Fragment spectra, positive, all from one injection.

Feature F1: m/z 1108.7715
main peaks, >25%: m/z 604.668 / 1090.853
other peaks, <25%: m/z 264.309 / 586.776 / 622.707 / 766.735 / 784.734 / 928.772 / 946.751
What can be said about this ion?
Tentative composition C58H110NO18+. This scan alone may not settle the call. Some main peaks are unassigned, so the spectrum may be mixed. RT 3534 s.

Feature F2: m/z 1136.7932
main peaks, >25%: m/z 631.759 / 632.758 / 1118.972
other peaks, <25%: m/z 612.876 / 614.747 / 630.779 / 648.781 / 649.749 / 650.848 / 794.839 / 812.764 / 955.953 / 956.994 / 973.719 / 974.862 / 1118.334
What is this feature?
Tentative composition C60H112NO18+. What was isolated is the M+2 isotope of that ion. RT 3534 s.

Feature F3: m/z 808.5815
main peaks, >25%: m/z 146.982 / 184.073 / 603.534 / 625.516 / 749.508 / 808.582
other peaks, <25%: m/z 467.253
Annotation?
Tentative composition C44H84NNaO8P+. Class: Glycerophospholipids. This scan alone may not settle the call. Confidence 0.73. RT 3535 s.
Peaks:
146.982 C2H5NaO4P+
749.508 C41H75NaO8P+ (loss of C3H9N)
808.582 precursor

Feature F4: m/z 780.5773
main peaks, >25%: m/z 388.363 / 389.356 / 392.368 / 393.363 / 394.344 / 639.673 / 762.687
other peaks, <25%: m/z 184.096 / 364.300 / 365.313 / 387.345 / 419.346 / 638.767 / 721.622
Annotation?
Tentative composition C45H81NO7P+. What was isolated is the M+2 isotope of that ion. RT 3537 s.

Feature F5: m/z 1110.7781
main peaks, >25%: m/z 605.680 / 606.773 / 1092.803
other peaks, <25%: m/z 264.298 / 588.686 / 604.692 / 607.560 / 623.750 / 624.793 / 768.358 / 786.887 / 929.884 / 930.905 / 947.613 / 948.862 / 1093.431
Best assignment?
Tentative composition C58H110NO18+. What was isolated is the M+2 isotope of that ion. RT 3541 s.

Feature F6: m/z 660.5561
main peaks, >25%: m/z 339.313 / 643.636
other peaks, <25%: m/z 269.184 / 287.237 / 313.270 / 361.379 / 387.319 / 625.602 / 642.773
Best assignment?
Composition C41H74NO5+; not identified further. This scan alone may not settle the call. Some main peaks are unassigned, so the spectrum may be mixed. RT 3547 s.

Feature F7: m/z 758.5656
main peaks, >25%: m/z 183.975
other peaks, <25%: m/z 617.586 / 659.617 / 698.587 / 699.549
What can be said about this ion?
Tentative composition C42H81NO8P+. This scan alone may not settle the call. Some main peaks are unassigned, so the spectrum may be mixed. RT 3558 s.

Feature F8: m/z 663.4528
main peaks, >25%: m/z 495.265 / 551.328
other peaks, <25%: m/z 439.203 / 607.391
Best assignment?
[M+H]+ of C42H63O4P, probably Tris(2,4-di-tert-butylphenyl)phosphate, CC(C)(C)c1ccc(OP(=O)(Oc2ccc(C(C)(C)C)cc2C(C)(C)C)Oc2ccc(C(C)(C)C)cc2C(C)(C)C)c(C(C)(C)C)c1. Class: Organic phosphoric acids and derivatives. Confidence 0.80. RT 3570 s.
Peaks:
439.203 C26H32O4P+
495.265 C30H40O4P+
551.328 C34H48O4P+
607.391 C38H56O4P+ (loss of C4H8)
Candidates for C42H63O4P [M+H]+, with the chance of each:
80% Tris(2,4-di-tert-butylphenyl)phosphate, CC(C)(C)c1ccc(OP(=O)(Oc2ccc(C(C)(C)C)cc2C(C)(C)C)Oc2ccc(C(C)(C)C)cc2C(C)(C)C)c(C(C)(C)C)c1
4% tris(3,5-ditert-butylphenyl) phosphate, CC(C)(C)c1cc(OP(=O)(Oc2cc(C(C)(C)C)cc(C(C)(C)C)c2)Oc2cc(C(C)(C)C)cc(C(C)(C)C)c2)cc(C(C)(C)C)c1
16% something else

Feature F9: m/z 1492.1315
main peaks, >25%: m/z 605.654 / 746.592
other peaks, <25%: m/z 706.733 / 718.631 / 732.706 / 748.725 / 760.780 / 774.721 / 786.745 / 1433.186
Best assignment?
Tentative composition C82H161N2O16P2+. This ion alone may not settle the call. Some main peaks are unassigned, so the spectrum may be mixed. RT 3573 s.

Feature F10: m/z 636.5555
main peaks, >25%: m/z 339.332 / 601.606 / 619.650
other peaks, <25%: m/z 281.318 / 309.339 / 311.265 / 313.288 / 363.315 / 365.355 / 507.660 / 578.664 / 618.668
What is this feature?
Tentative composition C39H74NO5+. Some main peaks are unassigned, so the spectrum may be mixed. RT 3592 s.

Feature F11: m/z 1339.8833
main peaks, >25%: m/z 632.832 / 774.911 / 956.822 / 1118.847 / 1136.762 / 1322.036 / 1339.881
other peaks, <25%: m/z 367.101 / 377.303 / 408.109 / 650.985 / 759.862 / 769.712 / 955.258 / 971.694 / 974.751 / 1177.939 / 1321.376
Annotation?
Tentative composition C68H127N2O23+. This ion alone may not settle the call. RT 3630 s.

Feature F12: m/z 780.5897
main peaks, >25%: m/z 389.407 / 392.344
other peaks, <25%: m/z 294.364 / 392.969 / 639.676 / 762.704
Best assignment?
Tentative composition C45H83NO7P+. Confidence 0.71. RT 3656 s.

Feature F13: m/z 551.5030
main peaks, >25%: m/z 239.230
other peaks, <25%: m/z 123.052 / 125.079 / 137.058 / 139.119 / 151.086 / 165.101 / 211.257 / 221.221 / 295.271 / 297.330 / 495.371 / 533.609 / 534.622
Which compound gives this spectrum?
Tentative composition C35H67O4+. This scan alone may not settle the call. RT 3658 s.

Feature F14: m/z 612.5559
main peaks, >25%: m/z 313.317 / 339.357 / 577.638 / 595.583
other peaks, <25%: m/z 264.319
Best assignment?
Tentative composition C37H74NO5+. Some main peaks are unassigned, so the spectrum may be mixed. RT 3669 s.

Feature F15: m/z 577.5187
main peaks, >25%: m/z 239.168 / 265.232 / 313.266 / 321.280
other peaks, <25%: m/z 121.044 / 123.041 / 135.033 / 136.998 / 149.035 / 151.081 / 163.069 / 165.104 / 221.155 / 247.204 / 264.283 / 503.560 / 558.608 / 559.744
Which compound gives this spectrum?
Tentative composition C37H69O4+. RT 3670 s.

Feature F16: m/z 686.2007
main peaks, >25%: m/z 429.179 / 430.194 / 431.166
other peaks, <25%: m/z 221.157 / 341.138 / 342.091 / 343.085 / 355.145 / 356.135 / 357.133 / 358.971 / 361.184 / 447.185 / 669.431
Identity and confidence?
Reads as siloxane background ion. This scan alone may not settle the call. Confidence 0.93. RT 3670 s.

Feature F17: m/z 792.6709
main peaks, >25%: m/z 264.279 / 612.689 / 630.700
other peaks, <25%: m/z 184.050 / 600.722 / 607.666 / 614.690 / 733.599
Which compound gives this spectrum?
Composition C48H90NO7+; not identified further. This scan alone may not settle the call. Some main peaks are unassigned, so the spectrum may be mixed. RT 3672 s.

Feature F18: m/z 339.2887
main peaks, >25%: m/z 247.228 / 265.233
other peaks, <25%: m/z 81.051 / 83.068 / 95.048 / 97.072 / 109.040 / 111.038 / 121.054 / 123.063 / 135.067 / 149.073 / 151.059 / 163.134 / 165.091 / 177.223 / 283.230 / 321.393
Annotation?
Composition C21H39O3+; not identified further. This scan alone may not settle the call. Some main peaks are unassigned, so the spectrum may be mixed. RT 3676 s.

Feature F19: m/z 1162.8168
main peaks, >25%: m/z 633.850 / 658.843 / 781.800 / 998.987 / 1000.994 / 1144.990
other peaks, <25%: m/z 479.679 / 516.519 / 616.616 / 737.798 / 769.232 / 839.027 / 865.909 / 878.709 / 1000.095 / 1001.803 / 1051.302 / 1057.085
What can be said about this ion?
Tentative composition C59H108N11O12+. RT 3684 s.

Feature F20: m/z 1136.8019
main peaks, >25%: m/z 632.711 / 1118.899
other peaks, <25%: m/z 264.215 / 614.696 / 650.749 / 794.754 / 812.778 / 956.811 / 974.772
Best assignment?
Tentative composition C60H114NO18+. This ion alone may not settle the call. RT 3688 s.

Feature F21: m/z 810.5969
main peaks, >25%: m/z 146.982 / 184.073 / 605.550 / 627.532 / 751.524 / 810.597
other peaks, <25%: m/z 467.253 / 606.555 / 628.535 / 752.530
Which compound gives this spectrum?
Probably PC 38:4, C46H84NO8P, as [M+H]+. This scan alone may not settle the call. Confidence 0.71. RT 3694 s.
Peaks:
184.073 C5H15NO4P+
605.550 C39H73O4+
627.532 C41H71O4+
751.524 C43H76O8P+ (loss of C3H9N)
810.597 precursor

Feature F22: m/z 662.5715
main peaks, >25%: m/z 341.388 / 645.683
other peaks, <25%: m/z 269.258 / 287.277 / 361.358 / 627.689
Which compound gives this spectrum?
Tentative composition C41H76NO5+. This scan alone may not settle the call. Some main peaks are unassigned, so the spectrum may be mixed. RT 3696 s.

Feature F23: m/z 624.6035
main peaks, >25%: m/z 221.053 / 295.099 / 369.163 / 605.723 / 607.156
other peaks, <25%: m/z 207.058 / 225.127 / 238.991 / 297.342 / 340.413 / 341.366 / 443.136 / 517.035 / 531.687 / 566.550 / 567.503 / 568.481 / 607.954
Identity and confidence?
Reads as siloxane background ion. This scan alone may not settle the call. Confidence 0.93. RT 3697 s.

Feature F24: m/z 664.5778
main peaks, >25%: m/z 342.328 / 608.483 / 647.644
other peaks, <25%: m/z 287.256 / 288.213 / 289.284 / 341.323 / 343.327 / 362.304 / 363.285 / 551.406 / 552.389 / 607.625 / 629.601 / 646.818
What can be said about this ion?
Tentative composition C41H76NO5+. What was isolated is the M+2 isotope of that ion. RT 3707 s.

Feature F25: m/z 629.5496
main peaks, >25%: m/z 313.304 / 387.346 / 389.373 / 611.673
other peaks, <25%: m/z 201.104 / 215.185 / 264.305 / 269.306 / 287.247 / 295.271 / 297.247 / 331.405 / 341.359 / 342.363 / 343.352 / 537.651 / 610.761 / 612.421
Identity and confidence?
Tentative composition C41H73O4+. Some main peaks are unassigned, so the spectrum may be mixed. RT 3710 s.

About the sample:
Organism: Homo sapiens
MS platform: LTQ Orbitrap Velos
Preparation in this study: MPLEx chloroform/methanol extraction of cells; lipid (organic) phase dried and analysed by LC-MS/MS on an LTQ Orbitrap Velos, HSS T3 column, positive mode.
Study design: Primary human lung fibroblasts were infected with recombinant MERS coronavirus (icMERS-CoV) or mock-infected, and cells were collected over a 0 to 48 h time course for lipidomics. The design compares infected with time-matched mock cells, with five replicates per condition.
Treatment: mock infection (no virus)
Method: lipidomics LC-MS/MS, positive mode, HSS T3, LTQ Orbitrap Velos
Time: 36 h
Material: primary lung fibroblasts
Project: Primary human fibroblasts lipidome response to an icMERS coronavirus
